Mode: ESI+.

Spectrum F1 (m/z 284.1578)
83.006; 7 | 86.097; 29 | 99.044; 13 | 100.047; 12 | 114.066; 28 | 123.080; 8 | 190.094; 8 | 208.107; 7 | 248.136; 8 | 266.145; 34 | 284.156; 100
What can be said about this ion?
Precursor loses 2 H2O to 248.136. Low-mass fragments fit 114.066 C4H8N3O+, 99.044 C5H7O2+, 86.097 C5H12N+. Retention time: 2.2 min.

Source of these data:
Organism: Homo sapiens
MS platform: Q Exactive
This injection: material: skin swab
Study: Pharm vs Control Skin study
Accession: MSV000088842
